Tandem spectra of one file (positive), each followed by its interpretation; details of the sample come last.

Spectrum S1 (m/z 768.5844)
97.1058 4
111.1177 5 C8H15+
120.9696 5 C2H2O4P+
124.0949 5
124.9971 5
135.1159 5 C10H15+
138.9788 5 C2H4O5P+
149.1317 5 C11H17+
164.0080 7
167.9857 5
176.9915 5
184.0724 100
203.8116 4
205.1248 4
221.1683 5
280.2821 5
561.5328 5 C34H74O3P+
564.5445 7
582.7118 5
585.5286 7
605.5335 5
627.5364 4 C41H71O4+
707.4996 6
709.5101 8
710.5198 5
729.4753 8
766.5656 10
768.5906 20 C44H83NO7P+ precursor
Best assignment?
A weak lead: PC O-36:4, C44H82NO7P, [M+H]+. Confidence 0.57. RT 10.4 min.

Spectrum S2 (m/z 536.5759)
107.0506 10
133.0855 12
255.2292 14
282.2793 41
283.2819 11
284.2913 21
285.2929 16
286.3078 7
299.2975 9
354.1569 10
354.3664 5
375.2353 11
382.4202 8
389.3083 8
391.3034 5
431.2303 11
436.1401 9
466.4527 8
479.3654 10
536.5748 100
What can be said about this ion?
Ion formula probably C36H74NO+. RT 9.5 min.

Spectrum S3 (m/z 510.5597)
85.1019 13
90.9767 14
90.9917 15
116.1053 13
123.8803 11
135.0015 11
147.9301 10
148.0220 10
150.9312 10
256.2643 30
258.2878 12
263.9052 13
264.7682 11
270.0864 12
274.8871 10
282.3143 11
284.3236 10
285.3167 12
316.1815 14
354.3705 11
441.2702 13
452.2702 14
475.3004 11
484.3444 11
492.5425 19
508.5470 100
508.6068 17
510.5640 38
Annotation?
Ion formula probably C34H72NO+. RT 12.5 min.

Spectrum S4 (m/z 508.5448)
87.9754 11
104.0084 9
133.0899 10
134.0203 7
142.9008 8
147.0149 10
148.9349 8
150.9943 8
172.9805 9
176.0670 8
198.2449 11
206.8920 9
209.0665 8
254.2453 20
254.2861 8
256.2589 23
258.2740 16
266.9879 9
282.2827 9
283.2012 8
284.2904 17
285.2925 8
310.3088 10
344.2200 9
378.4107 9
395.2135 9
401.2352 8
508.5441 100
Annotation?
Ion formula probably C34H70NO+. A better scan would help confirm this. RT 12.6 min.

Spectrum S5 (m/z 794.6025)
86.0974 10 C5H12N+
97.1018 9 C7H13+
124.9987 6 C2H6O4P+
146.9817 28
184.0034 6
184.0725 100
185.0722 6
210.0910 7 C14H12NO+
245.2234 6
249.2524 6
441.2399 6 C23H38O6P+
589.5480 9
599.5126 6
605.5540 7
606.5533 6
609.5198 7
611.5345 6
612.5430 8
636.3300 6
666.4798 8
726.6008 7
734.5163 11
735.5278 8 C43H76O7P+
736.5336 7
740.5590 6 C42H79NO7P+
783.5918 10
792.5767 10
794.6089 25 C46H85NO7P+ precursor
Which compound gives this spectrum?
C46H85NO7P+; most likely C46H84NO7P as [M+H]+. No structure assigned. Confidence 0.85. RT 10.3 min.

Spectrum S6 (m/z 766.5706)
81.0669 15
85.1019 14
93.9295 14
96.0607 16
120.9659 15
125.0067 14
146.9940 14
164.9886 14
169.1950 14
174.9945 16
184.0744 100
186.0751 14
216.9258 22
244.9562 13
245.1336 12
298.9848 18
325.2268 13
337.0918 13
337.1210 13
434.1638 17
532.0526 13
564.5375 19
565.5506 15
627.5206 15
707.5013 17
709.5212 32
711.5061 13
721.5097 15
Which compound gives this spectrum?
Ion formula probably C44H81NO7P+. A better scan would help confirm this. RT 10.7 min.

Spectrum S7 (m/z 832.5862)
86.0949 16
136.1227 16
146.9763 21
153.1270 16 C10H17O+
184.0729 100
185.0759 16
220.1316 14 C13H18NO2+
302.0410 14 C11H13NO7P+
342.1210 13 C16H23O6P+•
344.0246 17
358.9800 15
361.2802 15
472.3483 26
504.0296 14
580.8027 15
585.5215 15 C39H69O3+
650.5700 17
683.5114 14
721.4821 20 C41H70O8P+
747.5129 21 C47H72O5P+
766.5692 15 C44H81NO7P+
768.5765 21
769.6024 14
771.5302 14 C46H76O7P+
774.5427 21 C45H77NO7P+
775.5746 17
830.5735 17
832.5979 16
What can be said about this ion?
Ion formula probably C48H83NO8P+. Confidence 0.74. RT 8.2 min.

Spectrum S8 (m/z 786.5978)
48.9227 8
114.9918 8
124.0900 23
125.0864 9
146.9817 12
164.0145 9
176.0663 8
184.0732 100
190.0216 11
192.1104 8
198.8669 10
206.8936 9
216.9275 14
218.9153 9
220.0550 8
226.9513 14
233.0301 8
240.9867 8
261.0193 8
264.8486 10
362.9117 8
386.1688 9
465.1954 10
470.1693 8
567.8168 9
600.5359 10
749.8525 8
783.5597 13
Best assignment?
Ion formula probably C44H85NO8P+. RT 12.6 min.

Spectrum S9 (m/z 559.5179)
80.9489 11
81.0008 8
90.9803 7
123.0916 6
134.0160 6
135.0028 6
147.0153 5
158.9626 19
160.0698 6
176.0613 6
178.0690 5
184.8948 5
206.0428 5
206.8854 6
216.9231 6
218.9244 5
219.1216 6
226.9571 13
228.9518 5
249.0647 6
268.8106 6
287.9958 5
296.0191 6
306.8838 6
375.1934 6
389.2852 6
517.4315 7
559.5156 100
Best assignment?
Ion formula probably C34H68N2NaO2+. This ion alone may not settle the call. RT 12.0 min.

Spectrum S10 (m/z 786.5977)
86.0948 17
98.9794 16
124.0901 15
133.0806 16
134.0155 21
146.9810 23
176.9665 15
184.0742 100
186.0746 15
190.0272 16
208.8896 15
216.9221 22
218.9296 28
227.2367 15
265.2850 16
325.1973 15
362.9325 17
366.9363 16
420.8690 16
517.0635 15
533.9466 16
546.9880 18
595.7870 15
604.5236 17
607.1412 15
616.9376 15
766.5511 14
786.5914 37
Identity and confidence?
Ion formula probably C44H85NO8P+. Much of the strong signal is not assigned to this ion. RT 12.5 min.

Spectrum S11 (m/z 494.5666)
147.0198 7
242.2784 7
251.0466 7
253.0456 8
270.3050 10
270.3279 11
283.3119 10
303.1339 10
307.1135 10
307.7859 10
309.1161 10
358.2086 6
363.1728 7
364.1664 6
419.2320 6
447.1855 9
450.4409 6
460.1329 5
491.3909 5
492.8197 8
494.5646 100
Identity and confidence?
Ion formula probably C34H72N+. A better scan would help confirm this. RT 8.7 min.

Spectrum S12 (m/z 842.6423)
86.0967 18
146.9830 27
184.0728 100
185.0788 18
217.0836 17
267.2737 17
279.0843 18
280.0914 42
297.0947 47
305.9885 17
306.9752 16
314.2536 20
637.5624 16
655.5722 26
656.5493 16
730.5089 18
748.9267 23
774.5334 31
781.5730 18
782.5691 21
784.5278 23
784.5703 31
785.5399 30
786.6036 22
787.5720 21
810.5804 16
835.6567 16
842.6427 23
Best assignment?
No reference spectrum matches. Formula: undetermined. Low-mass fragments fit 86.0967 C5H12N+. RT 9.6 min.

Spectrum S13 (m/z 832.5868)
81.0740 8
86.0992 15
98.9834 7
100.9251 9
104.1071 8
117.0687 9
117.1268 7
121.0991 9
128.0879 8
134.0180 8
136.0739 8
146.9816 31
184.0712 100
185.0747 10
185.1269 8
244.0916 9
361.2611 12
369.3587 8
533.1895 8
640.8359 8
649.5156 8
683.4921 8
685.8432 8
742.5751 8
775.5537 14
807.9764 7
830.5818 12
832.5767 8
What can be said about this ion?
Ion formula probably C48H83NO8P+. RT 8.1 min.

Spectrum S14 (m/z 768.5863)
104.1035 13
119.0823 10
137.1316 12 C10H17+
147.0178 10
159.0480 14
176.0641 12
184.0722 100
208.8834 12
226.9453 25
229.1446 11 C12H21O4+
249.7589 11
280.8287 12
287.1567 10
291.2167 14
328.8620 12
371.1464 10
409.8112 11
483.3525 11
488.9936 10
531.8474 12
563.5421 14
606.5418 12 C38H72NO4+
627.5500 16
708.5466 17 C42H77O6P+•
709.5209 26 C41H74O7P+
711.5181 10 C40H74NO7P+•
727.0001 10
730.5150 11
Which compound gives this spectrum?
Ion formula probably C44H83NO7P+. A better scan would help confirm this. Confidence 0.71. RT 11.0 min.

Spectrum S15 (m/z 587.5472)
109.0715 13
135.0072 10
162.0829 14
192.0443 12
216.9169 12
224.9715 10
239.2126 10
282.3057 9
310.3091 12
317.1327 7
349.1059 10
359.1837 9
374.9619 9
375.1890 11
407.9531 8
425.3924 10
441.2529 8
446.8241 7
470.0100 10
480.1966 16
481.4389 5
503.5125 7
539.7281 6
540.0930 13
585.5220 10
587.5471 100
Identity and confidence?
Ion formula probably C36H72N2NaO2+. This ion alone may not settle the call. RT 10.2 min.

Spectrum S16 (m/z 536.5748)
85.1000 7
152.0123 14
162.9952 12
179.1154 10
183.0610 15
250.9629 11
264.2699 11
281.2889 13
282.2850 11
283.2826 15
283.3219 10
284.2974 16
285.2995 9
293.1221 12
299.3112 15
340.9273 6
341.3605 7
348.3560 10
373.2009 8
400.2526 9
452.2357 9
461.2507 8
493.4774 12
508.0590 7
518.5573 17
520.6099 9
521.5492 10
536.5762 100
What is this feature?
Ion formula probably C36H74NO+. A better scan would help confirm this. RT 9.5 min.

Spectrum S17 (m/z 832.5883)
127.0193 12
146.9812 10
171.1162 11 C13H15+
184.0734 100
185.0772 11
258.8206 10
339.2811 10
371.1567 10
397.1049 11
484.2779 11
506.3084 9
537.8359 10
578.2426 9
582.8023 10
627.5322 11 C41H71O4+
646.7578 11
649.5260 17
649.6274 11 C46H81O+
669.5377 9 C43H74O3P+
683.5029 10
693.6190 11 C47H81O3+
733.5085 9
766.5670 14
768.5743 19
772.4955 10
773.5109 20 C45H74O8P+
828.6604 12
830.5688 10
Annotation?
A weak lead: PC 40:7, C48H82NO8P, [M+H]+. A better scan would help confirm this. Confidence 0.66. RT 8.2 min.

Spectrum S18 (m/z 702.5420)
85.1054 6
133.0899 5
137.0799 9 C5H13O4+
145.1456 6
184.0745 100
202.9919 7
204.0270 8 C3H11NO7P+
225.2515 5
247.2416 11 C18H31+
264.2631 7
266.2834 6 C18H36N+
270.9784 6
278.3248 6
278.8889 5
279.2725 6
291.9895 6
306.2809 6 C20H36NO+
307.3045 5
308.2915 6
337.2688 7
338.1029 6
339.2918 14 C24H37N+•
340.3107 7
364.2646 6 C25H34NO+
398.3018 6 C19H45NO5P+
529.0891 5
545.9429 5
563.5941 7
Best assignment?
Ion formula probably C39H77NO7P+. Likely class: Glycerophospholipids. Confidence 0.74. RT 8.1 min.

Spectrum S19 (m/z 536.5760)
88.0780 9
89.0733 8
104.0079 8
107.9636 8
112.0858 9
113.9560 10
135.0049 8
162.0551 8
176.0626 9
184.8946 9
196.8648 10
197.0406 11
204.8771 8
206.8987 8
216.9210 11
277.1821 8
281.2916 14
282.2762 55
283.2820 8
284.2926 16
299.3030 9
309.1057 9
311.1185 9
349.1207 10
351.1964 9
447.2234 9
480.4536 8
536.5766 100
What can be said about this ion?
Ion formula probably C36H74NO+. RT 12.3 min.

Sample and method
Instrument: maXis
Study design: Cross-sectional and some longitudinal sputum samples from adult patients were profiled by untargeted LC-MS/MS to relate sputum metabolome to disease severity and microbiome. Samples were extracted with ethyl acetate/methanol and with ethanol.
Run details: run type: blank; method: C18 reversed-phase, positive ESI, maXis qTOF
Study: Cross Sectional CF Sputum Samples
